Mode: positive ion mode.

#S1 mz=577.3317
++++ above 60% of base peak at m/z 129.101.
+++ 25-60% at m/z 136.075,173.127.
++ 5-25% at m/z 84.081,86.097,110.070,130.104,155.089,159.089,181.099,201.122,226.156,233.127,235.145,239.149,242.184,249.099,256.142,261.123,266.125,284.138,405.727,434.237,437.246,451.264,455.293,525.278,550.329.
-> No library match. No formula scored well. By mass alone: 86.097 C5H12N+, 84.081 C5H10N+. RT 5.2 min.

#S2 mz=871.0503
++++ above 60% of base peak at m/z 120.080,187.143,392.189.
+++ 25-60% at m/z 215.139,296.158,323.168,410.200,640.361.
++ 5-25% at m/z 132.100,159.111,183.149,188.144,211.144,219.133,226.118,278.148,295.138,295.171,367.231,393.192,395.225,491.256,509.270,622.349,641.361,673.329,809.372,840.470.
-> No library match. No formula scored well. RT 5.2 min.

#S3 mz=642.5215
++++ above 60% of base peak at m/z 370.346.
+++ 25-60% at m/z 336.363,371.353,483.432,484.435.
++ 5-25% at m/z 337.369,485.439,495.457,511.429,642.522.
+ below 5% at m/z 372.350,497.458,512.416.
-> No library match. Ranked ion formulas (unconfirmed): C37H73NO5P+ (100% of fragment height). RT 10.1 min.

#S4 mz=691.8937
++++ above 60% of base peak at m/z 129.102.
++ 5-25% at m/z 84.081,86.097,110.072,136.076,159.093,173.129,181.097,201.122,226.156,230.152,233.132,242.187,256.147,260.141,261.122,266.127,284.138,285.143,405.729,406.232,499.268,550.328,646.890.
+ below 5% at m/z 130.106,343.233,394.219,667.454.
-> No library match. No formula scored well. By mass alone: 86.097 C5H12N+, 84.081 C5H10N+. RT 12.5 min.

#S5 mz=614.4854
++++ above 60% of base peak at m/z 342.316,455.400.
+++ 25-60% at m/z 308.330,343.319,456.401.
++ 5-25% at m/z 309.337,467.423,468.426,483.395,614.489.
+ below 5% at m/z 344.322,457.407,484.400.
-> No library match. Ranked ion formulas (unconfirmed): C37H64N3O4+ (100% of fragment height). RT 9.6 min.

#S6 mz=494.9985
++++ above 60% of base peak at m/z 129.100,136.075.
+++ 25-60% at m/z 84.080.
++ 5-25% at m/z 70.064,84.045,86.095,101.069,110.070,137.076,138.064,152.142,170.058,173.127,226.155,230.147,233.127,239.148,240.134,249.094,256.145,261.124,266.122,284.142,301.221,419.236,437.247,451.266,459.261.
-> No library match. No formula scored well. By mass alone: 101.069 C4H9N2O+, 86.095 C5H12N+, 84.080 C5H10N+, 84.045 C4H6NO+, 70.064 C4H8N+. RT 5.3 min.

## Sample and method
Species: Mus musculus
Acquired on: impact
Preparation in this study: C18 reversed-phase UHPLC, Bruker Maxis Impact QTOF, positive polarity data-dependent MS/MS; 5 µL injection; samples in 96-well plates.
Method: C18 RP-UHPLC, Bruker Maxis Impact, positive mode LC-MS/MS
Keywords: GNPS, Metabolomics, mus musculus
Accession: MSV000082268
